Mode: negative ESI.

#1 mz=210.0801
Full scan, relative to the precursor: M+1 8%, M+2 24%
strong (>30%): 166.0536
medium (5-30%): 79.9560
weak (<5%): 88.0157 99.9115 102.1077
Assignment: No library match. Formula candidates: C7H16NO4S- (84% of fragment height). The first would be C7H17NO4S as [M-H]-. Eluted at 101 s. CE 35.

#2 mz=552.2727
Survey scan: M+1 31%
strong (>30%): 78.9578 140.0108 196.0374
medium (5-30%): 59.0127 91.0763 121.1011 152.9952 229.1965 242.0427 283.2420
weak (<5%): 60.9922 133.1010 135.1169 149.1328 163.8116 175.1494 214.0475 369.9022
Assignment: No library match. Formula candidates: C28H43NO8P- (92% of fragment height). Fragments with one fitting formula: 91.0763 C4H11O2-, 59.0127 C2H3O2-. Eluted at 116 s. CE 35.

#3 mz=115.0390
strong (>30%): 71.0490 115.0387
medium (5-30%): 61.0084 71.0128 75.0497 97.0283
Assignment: Likely formula C5H8O3 ([M-H]-, ion C5H7O3-). Estimated probability 0.83. The spectrum may be mixed. Eluted at 49 s. CE 35.
Chance of each structure for C5H8O3 [M-H]-: 5-oxopentanoate, O=CCCCC(=O)O: 18%; Levulinic acid, CC(=O)CCC(=O)O: 7%; 4-hydroxypent-2-enoic acid, CC(O)C=CC(=O)O: 6%; 2-Methylacetoacetic acid, CC(=O)C(C)C(=O)O: 4%; 5-hydroxypent-4-enoic acid, O=C(O)CCC=CO (in silico): 3%; other: 62%
Annotated peaks: 71.0128 C3H3O2- (loss of C2H4O); 71.0490 C4H7O- (loss of CO2); 97.0283 C5H5O2- (loss of H2O); 115.0387 precursor

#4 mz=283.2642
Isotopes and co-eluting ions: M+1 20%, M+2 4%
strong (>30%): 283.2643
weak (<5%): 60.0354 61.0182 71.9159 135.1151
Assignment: Ion formula probably C18H35O2-. Eluted at 63 s. CE 35.

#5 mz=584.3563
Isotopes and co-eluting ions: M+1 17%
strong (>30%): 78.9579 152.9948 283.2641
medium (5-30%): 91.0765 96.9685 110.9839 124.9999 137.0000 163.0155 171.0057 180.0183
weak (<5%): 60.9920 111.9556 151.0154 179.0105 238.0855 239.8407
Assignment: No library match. Formula candidates: C27H55NO10P- (94% of fragment height). Assuming C27H55NO10P-: fragments: 283.2641 C18H35O2-, 179.0105 C5H8O5P-, 171.0057 C3H8O6P-, 163.0155 C5H8O4P-, 152.9948 C3H6O5P-, 137.0000 C3H6O4P-, 124.9999 C2H6O4P-, 110.9839 CH4O4P-, 96.9685 H2O4P-, 91.0765 C4H11O2-, 78.9579 O3P-. Eluted at 123 s. CE 35.

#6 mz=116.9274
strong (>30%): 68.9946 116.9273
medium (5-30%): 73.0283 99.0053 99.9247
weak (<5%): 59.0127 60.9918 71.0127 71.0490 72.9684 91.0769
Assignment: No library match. No formula scored well. The spectrum may be mixed. Eluted at 65 s. CE 35.

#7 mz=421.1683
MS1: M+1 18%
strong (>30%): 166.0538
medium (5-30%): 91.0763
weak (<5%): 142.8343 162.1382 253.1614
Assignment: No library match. Formula candidates: C26H21N4O2- (89% of fragment height). Fragments with one fitting formula: 91.0763 C4H11O2-. Eluted at 161 s. CE 35.

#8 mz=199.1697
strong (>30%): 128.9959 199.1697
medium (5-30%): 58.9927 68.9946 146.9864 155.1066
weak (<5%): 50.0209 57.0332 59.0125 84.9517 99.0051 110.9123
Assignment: Ion formula probably C12H23O2-. This spectrum alone may not be enough to confirm it. Some main peaks are unassigned, so the spectrum may be mixed. The spectrum may be mixed. Eluted at 58 s. CE 35.

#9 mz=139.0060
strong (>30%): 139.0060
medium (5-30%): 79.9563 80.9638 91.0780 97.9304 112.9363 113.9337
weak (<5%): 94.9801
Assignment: Reads as inorganic or metal-containing ion. Estimated probability 0.80. Eluted at 83 s. CE 35.

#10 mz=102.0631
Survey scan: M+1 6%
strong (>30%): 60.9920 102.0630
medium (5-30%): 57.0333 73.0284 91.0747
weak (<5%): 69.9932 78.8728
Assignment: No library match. No formula scored well. Eluted at 170 s. CE 35.

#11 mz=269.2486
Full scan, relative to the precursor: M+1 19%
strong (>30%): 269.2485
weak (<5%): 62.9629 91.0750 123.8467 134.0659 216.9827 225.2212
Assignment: The ion is C17H33O2-. A better scan would help confirm this. Eluted at 110 s. CE 35.

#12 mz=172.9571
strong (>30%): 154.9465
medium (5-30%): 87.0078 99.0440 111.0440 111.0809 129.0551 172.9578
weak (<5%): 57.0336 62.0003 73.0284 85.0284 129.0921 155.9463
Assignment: Reads as inorganic or metal-containing ion. Estimated probability 0.80. The spectrum may be mixed. Eluted at 158 s. CE 35.

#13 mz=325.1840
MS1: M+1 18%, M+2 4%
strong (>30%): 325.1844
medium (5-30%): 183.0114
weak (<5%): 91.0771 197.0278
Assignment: Tentatively Dodecylbenzenesulfonic acid, CCCCCCCCCCCCc1ccc(S(=O)(=O)O)cc1 or a related isomer (C18H30O3S, [M-H]-). Estimated probability 0.52. Eluted at 104 s. CE 35.
Chance of each structure for C18H30O3S [M-H]-: Dodecylbenzenesulfonic acid, CCCCCCCCCCCCc1ccc(S(=O)(=O)O)cc1: 48%; other: 52%
Annotated peaks: 91.0771 C4H11O2-; 183.0114 C8H7O3S-; 197.0278 C9H9O3S-; 325.1844 precursor

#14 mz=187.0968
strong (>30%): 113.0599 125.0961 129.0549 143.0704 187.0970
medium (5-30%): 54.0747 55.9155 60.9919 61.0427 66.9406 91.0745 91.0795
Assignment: Ion formula probably C9H15O4-. Estimated probability 0.66. The spectrum may be mixed. Eluted at 141 s. CE 35.
Annotated peaks: 60.9919 CHO3-; 113.0599 C6H9O2- (loss of C3H6O2); 125.0961 C8H13O- (loss of CH2O3); 129.0549 C6H9O3- (loss of C3H6O); 143.0704 C7H11O3- (loss of C2H4O); 187.0970 precursor

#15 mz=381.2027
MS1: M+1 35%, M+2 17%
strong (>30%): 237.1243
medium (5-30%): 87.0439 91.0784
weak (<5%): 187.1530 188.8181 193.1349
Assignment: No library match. Formula candidates: C19H29N2O6- (83% of fragment height). Fragments with one fitting formula: 91.0784 C4H11O2-, 87.0439 C4H7O2-. Eluted at 18 s. CE 35.

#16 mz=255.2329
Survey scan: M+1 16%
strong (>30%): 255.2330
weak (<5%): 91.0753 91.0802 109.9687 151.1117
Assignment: Ion formula probably C16H31O2-. Eluted at 165 s. CE 35.

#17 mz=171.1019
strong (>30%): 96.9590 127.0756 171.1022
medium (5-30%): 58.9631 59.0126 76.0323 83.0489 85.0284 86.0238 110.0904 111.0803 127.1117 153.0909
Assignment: Ion formula probably C9H15O3-. Estimated probability 0.90. The spectrum may be mixed. Eluted at 49 s. CE 35.
Annotated peaks: 59.0126 C2H3O2-; 83.0489 C5H7O- (loss of C4H8O2); 85.0284 C4H5O2- (loss of C5H10O); 111.0803 C7H11O- (loss of C2H4O2); 127.0756 C7H11O2- (loss of C2H4O); 127.1117 C8H15O- (loss of CO2); 153.0909 C9H13O2- (loss of H2O); 171.1022 precursor

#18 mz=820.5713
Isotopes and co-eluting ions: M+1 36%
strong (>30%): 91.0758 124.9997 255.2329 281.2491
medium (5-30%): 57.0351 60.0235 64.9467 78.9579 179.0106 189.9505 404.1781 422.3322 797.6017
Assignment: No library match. No formula scored well. Fragments with one fitting formula: 91.0758 C4H11O2-, 57.0351 C3H5O-. Eluted at 170 s. CE 35.

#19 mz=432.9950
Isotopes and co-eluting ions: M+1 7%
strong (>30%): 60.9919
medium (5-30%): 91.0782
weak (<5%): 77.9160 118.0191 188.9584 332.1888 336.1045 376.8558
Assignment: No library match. Formula candidates: C11H15O14P2- (71% of fragment height). Fragments with one fitting formula: 91.0782 C4H11O2-. Eluted at 19 s. CE 35.

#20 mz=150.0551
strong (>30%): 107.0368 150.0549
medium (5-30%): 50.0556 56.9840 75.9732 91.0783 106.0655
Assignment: Ion formula probably C8H8NO2-. Estimated probability 0.39. The spectrum may be mixed. Eluted at 85 s. CE 35.
Annotated peaks: 106.0655 C7H8N- (loss of CO2); 150.0549 precursor

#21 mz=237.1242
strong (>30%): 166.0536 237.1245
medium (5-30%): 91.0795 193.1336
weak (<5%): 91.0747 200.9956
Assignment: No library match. Formula candidates: C12H17N2O3- (66% of fragment height). The first would be C12H18N2O3 as [M-H]-. Eluted at 99 s. CE 35.

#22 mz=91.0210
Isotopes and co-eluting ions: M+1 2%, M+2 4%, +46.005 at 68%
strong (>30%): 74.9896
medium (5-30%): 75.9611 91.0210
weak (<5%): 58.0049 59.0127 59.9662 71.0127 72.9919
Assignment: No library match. Formula candidates: C3H7OS- (56% of fragment height). Eluted at 150 s. CE 35.

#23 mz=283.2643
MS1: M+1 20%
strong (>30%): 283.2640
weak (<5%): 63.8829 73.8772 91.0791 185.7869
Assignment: Ion formula probably C18H35O2-. Eluted at 132 s. CE 35.

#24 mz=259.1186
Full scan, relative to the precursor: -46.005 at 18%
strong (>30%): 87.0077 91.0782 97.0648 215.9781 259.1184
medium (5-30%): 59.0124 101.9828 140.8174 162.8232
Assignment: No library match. Formula candidates: C12H19O6- (56% of fragment height). Assuming C12H19O6-: fragment formulas: 97.0648 C6H9O-, 91.0782 C4H11O2-, 87.0077 C3H3O3-, 59.0124 C2H3O2-. Losses from the precursor: C6H10O5 to 97.0648. Eluted at 60 s. CE 35.

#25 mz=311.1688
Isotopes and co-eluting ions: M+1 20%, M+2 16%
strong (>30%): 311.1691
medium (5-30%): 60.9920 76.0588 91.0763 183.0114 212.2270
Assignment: Likely formula C17H28O3S ([M-H]-, ion C17H27O3S-). Likely class: Benzene and substituted derivatives. A better scan would help confirm this. Estimated probability 0.93. Eluted at 88 s. CE 35.
Chance of each structure for C17H28O3S [M-H]-: 4-undecan-3-ylbenzenesulfonic acid, CCCCCCCCC(CC)c1ccc(S(=O)(=O)O)cc1: 12%; 4-undecan-6-ylbenzenesulfonic acid, CCCCCC(CCCCC)c1ccc(S(=O)(=O)O)cc1: 10%; C11-LAS, CCCCCCC(CCCC)c1ccc(S(=O)(=O)O)cc1: 6%; 4-undecan-2-ylbenzenesulfonic acid, CCCCCCCCCC(C)c1ccc(S(=O)(=O)O)cc1: 6%; other: 66%
Annotated peaks: 60.9920 CHO3-; 91.0763 C4H11O2-; 183.0114 C8H7O3S-; 311.1691 precursor

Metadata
Species: Mus musculus
MS platform: Thermo Q Exactive Orbitrap
Preparation in this study: Cells rinsed in ice-cold ammonium acetate, extracted with 80% methanol, dried, resuspended in water/acetonitrile; ZIC-pHILIC HILIC column, Q-Exactive, polarity switching, MS1 resolution 70,000.
Material: primary NK cells from spleen
Treatment: IL-2 and IL-15 stimulation
Data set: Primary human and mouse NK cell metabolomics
